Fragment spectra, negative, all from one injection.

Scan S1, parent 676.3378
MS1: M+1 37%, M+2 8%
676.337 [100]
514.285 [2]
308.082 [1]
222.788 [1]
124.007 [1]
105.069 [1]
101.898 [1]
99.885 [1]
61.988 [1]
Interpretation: Ion formula probably C32H54NO12S-. Elutes at 9.5 min. Collision energy 30.
Assigned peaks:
676.337 = C32H54NO12S- (precursor)
514.285 = C26H44NO7S- (loss of C6H10O5)
308.082 = C7H18NO12-
124.007 = C2H6NO3S-

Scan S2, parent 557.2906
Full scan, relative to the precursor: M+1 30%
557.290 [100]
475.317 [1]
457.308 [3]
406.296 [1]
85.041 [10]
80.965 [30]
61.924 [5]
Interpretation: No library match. Candidate ion formulas, none certain: C27H45N2O8S- (score 0.61, explains 80%). The first would be C27H46N2O8S as [M-H]-. If C27H45N2O8S-: peaks explained: 475.317 C27H43N2O5-, 457.308 C27H41N2O4-, 406.296 C24H40NO4-, 85.041 C3H5N2O-, 80.965 HO3S-. Elutes at 10.1 min. Collision energy 30.

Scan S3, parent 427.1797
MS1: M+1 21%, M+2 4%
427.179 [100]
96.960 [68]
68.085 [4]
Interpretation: Ion formula probably C21H31O7S-. Elutes at 10.2 min. Collision energy 30.
Possible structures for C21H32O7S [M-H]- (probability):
CC12CCC(=O)C=C1CCC1C2CCC2(C)C1CCC2(O)C(C)(O)OS(=O)(=O)O: 39%
something else: 61%
Assigned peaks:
427.179 = C21H31O7S- (precursor)
96.960 = HO4S-

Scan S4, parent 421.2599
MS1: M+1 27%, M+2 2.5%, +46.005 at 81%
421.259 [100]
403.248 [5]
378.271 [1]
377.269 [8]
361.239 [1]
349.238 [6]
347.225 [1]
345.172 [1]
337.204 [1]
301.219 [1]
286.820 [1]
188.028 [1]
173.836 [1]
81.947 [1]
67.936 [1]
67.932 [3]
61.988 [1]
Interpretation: Ion formula probably C24H37O6-. Another ion of the same compound would help confirm this. Elutes at 10.3 min. Collision energy 30.
Assigned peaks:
421.259 = C24H37O6- (precursor)
403.248 = C24H35O5- (loss of H2O)
377.269 = C23H37O4- (loss of CO2)
349.238 = C21H33O4- (loss of C3H4O2)

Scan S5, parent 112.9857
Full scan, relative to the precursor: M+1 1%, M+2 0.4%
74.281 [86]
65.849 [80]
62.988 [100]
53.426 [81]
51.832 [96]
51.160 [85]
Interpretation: Composition C2F3O2-; not identified further. A better scan would help confirm this. Much of the strong signal is not assigned to this ion. Elutes at 10.4 min. Collision energy 30.

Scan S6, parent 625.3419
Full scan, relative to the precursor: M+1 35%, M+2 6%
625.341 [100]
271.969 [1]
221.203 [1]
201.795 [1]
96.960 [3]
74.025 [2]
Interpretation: Ion formula probably C32H50NO11-. The selected precursor is its M+1 isotope peak. Elutes at 10.4 min. Collision energy 30.

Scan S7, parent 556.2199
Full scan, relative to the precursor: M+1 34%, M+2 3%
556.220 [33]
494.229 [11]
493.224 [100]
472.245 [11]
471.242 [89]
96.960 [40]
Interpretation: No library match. Candidate ion formulas, none certain: C30H38NO5S2- (score 0.29, explains 75%). Elutes at 10.9 min. Collision energy 30.

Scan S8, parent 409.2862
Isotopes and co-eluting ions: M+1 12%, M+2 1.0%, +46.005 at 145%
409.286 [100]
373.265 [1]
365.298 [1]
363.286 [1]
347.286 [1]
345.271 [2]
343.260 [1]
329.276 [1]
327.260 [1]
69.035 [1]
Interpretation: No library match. No formula scored well. Precursor loses 2 H2O to 373.265. Elutes at 11.1 min. Collision energy 30.

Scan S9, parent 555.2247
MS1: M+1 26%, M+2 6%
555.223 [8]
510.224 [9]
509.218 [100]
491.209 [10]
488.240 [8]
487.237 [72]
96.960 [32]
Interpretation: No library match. No formula scored well. Precursor loses CH2O2 to 509.218, CH2O2 + H2O to 491.209. Elutes at 11.2 min. Collision energy 30.

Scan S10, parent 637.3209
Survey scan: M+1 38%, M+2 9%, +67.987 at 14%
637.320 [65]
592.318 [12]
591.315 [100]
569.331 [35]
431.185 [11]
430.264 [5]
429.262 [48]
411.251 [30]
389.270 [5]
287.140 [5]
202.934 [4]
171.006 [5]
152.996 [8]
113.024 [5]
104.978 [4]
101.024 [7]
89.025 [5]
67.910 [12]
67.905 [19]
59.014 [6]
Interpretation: Ion formula probably C31H50NaO12-. Another ion of the same compound would help confirm this. Elutes at 11.5 min. Collision energy 30.
Assigned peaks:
637.320 = C31H50NaO12- (precursor)
591.315 = C30H48NaO10- (loss of CH2O2)
429.262 = C24H38NaO5-
411.251 = C24H36NaO4-
389.270 = C24H37O4-
113.024 = C5H5O3-
101.024 = C4H5O3-
89.025 = C3H5O3-
59.014 = C2H3O2-

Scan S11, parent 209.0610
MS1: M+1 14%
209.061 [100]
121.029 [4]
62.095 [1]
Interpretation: Ion formula probably C14H9O2-. Another ion of the same compound would help confirm this. Elutes at 11.5 min. Collision energy 30.
Assigned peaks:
209.061 = C14H9O2- (precursor)
121.029 = C7H5O2- (loss of C7H4)

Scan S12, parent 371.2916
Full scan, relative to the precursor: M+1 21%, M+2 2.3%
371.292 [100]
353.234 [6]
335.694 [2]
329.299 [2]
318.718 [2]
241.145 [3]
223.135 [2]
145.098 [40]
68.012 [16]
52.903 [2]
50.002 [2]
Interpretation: Ion formula probably C20H39N2O4-. Elutes at 11.6 min. Collision energy 30.
Assigned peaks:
371.292 = C20H39N2O4- (precursor)
241.145 = C13H21O4- (loss of C7H18N2)
145.098 = C6H13N2O2-

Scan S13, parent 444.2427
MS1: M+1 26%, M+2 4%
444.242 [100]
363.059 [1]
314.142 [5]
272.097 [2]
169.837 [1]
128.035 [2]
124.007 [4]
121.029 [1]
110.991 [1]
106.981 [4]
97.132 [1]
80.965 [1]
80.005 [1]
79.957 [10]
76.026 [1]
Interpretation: Tentatively the lipid FA 20:3;O2 amide of taurine (C22H39NO6S, [M-H]-). Elutes at 11.6 min. Collision energy 30.
Assigned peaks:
444.242 = C22H38NO6S- (precursor)
314.142 = C15H24NO4S- (loss of C7H14O2)
272.097 = C12H18NO4S- (loss of C10H20O2)
128.035 = C5H6NO3-
124.007 = C2H6NO3S-
121.029 = C7H5O2-
110.991 = C5H3OS-
106.981 = C2H3O3S-
80.965 = HO3S-

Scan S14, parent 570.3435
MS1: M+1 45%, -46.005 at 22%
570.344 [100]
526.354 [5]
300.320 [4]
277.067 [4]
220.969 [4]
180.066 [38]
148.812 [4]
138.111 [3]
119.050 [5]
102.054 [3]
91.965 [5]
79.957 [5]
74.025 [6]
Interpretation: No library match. No formula scored well. Precursor loses CO2 to 526.354. Elutes at 11.9 min. Collision energy 30.

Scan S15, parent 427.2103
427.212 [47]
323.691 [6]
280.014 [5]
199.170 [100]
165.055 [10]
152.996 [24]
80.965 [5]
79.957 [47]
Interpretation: Tentatively the lipid LPG 12:0 (C18H37O9P, [M-H]-). Elutes at 12.2 min. Collision energy 30.
Assigned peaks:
427.212 = C18H36O9P- (precursor)
199.170 = C12H23O2-
165.055 = C9H9O3-
152.996 = C3H6O5P-

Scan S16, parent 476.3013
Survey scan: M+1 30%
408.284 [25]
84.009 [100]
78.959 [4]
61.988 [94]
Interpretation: Ion formula probably C27H42NO6-. Another ion of the same compound would help confirm this. Elutes at 12.3 min. Collision energy 30.
Assigned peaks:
84.009 = C3H2NO2-

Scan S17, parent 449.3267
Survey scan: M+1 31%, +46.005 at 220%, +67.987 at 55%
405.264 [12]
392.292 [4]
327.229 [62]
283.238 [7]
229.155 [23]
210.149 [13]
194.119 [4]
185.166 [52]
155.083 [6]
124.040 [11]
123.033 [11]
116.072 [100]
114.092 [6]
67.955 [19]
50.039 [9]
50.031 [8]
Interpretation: Ion formula probably C27H45O5-. A better scan would help confirm this. Much of the strong signal is not assigned to this ion. Elutes at 12.3 min. Collision energy 30.

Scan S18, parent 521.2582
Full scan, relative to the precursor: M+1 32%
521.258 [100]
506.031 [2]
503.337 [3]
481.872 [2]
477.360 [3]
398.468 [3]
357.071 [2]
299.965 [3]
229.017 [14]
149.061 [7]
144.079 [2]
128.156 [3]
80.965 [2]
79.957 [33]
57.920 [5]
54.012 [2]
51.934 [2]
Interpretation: Ion formula probably C28H41O7S-. Elutes at 12.6 min. Collision energy 30.
Possible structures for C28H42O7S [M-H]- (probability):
CC(=CCCC1(C)CCc2cc(OS(=O)(=O)O)c(C)c(C)c2O1)CCC=C(C)CCCC(C)C(=O)O: 13%
something else: 87%
Assigned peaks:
521.258 = C28H41O7S- (precursor)
229.017 = C9H9O5S-
149.061 = C9H9O2-
80.965 = HO3S-

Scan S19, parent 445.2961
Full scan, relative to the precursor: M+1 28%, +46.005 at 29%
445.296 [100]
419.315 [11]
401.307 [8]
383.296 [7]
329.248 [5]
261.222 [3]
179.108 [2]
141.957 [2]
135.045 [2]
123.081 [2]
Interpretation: C27H41O5-; most likely C27H42O5 as [M-H]-. No structure assigned. Elutes at 12.8 min. Collision energy 30.

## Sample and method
Instrument: Thermo Scientific Q Exactive Plus
Repository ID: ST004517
